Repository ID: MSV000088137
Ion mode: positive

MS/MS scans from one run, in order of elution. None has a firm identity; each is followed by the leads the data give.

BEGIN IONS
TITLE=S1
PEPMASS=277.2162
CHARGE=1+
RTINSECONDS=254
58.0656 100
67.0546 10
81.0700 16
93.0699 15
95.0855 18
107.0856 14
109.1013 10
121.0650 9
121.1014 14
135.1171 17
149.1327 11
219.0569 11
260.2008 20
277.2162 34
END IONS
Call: The ion is C18H29O2+.

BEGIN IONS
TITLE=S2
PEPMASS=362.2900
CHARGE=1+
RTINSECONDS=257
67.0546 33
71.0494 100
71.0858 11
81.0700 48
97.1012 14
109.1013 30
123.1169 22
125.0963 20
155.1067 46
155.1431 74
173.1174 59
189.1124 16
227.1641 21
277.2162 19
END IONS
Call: A weak lead: FA 19:1;O3, C19H36O5, [M+NH4]+. Confidence 0.65.
Peak formulas, by exact mass: 277.2162 C18H29O2+ loss of CH11NO3; 189.1124 C9H17O4+; 173.1174 C9H17O3+; 155.1431 C10H19O+; 155.1067 C9H15O2+; 125.0963 C8H13O+; 123.1169 C9H15+; 109.1013 C8H13+; 97.1012 C7H13+; 81.0700 C6H9+; 71.0858 C5H11+; 71.0494 C4H7O+; 67.0546 C5H7+

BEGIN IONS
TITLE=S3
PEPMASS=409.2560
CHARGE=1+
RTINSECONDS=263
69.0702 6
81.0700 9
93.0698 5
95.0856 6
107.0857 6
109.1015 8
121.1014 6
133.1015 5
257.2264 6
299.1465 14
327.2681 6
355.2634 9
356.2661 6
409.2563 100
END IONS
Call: Best ion formula, uncertain: C21H38NaO6+. This ion alone may not settle the call. Confidence 0.66.
Peak formulas, by exact mass: 409.2563 C21H38NaO6+ precursor; 299.1465 C13H24NaO6+; 257.2264 C19H29+; 133.1015 C10H13+; 121.1014 C9H13+; 109.1015 C8H13+; 107.0857 C8H11+; 95.0856 C7H11+; 93.0698 C7H9+; 81.0700 C6H9+; 69.0702 C5H9+

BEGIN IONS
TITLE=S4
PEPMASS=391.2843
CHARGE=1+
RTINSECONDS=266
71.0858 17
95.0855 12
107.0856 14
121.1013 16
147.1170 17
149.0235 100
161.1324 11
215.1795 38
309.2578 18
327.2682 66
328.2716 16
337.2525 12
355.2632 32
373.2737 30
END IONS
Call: [M+H]+ of C24H38O4; probably 12-Ketolithocholic acid, CC(CCC(=O)O)C1CCC2C3CCC4CC(O)CCC4(C)C3CC(=O)C12C or a near isomer. Likely class: Steroids and steroid derivatives. Confidence 0.82.
Peak formulas, by exact mass: 373.2737 C24H37O3+ loss of H2O; 355.2632 C24H35O2+ loss of 2 H2O; 337.2525 C24H33O+ loss of 3 H2O; 327.2682 C23H35O+ loss of CH2O2 + H2O; 309.2578 C23H33+ loss of CH6O4; 215.1795 C16H23+; 161.1324 C12H17+; 149.0235 C8H5O3+; 147.1170 C11H15+; 121.1013 C9H13+; 107.0856 C8H11+; 95.0855 C7H11+; 71.0858 C5H11+
Ranked candidates for C24H38O4 [M+H]+: 12-Ketolithocholic acid, CC(CCC(=O)O)C1CCC2C3CCC4CC(O)CCC4(C)C3CC(=O)C12C 0.16; 3beta-Hydroxy-11-oxo-5beta-cholan-24-oic Acid, CC(CCC(=O)O)C1CCC2C3CCC4CC(O)CCC4(C)C3C(=O)CC12C 0.08; 7beta-Hydroxy-12-oxo-5beta-cholan-24-oic Acid, CC(CCC(=O)O)C1CCC2C3C(O)CC4CCCCC4(C)C3CC(=O)C12C 0.07; CC(CCC(=O)O)C1CCC2C3CCC4CCCCC4(C)C3C(O)C(=O)C12C (in silico) 0.04; none of these 0.65

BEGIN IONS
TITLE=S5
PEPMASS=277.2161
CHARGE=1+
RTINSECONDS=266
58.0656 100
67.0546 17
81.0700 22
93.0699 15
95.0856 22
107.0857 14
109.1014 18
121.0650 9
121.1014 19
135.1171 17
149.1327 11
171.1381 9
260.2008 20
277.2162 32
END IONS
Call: The ion is C18H29O2+. Confidence 1.00.
Peak formulas, by exact mass: 277.2162 C18H29O2+ precursor; 171.1381 C10H19O2+; 149.1327 C11H17+; 135.1171 C10H15+; 121.1014 C9H13+; 121.0650 C8H9O+; 109.1014 C8H13+; 107.0857 C8H11+; 95.0856 C7H11+; 93.0699 C7H9+; 81.0700 C6H9+; 67.0546 C5H7+

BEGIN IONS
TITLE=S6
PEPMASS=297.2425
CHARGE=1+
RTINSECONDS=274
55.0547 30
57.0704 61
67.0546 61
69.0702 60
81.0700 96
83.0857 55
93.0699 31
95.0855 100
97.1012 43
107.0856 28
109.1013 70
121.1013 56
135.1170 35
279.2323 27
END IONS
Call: A weak lead: FA 18:1;O2, C18H34O4, [M+H-H2O]+. Confidence 0.54.
Peak formulas, by exact mass: 279.2323 C18H31O2+ loss of H2O; 135.1170 C10H15+; 121.1013 C9H13+; 109.1013 C8H13+; 107.0856 C8H11+; 97.1012 C7H13+; 95.0855 C7H11+; 93.0699 C7H9+; 83.0857 C6H11+; 81.0700 C6H9+; 69.0702 C5H9+; 67.0546 C5H7+; 57.0704 C4H9+; 55.0547 C4H7+

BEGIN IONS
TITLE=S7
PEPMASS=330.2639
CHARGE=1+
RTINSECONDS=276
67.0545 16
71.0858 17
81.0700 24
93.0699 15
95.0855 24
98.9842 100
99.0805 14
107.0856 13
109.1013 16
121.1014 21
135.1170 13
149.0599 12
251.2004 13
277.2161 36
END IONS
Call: Ion C18H36NO4+, likely [M+NH4]+ of C18H32O4; structure open. Confidence 0.98.
Peak formulas, by exact mass: 277.2161 C18H29O2+ loss of 2 H2O + NH3; 251.2004 C16H27O2+ loss of C2H9NO2; 149.0599 C9H9O2+; 135.1170 C10H15+; 121.1014 C9H13+; 109.1013 C8H13+; 107.0856 C8H11+; 99.0805 C6H11O+; 95.0855 C7H11+; 93.0699 C7H9+; 81.0700 C6H9+; 71.0858 C5H11+; 67.0545 C5H7+

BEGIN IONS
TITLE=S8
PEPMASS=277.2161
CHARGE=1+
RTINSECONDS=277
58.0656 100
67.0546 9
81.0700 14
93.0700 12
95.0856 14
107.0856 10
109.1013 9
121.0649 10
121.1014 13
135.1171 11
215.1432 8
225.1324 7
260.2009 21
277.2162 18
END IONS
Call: The ion is C18H29O2+. Much of the strong signal is not assigned to this ion.
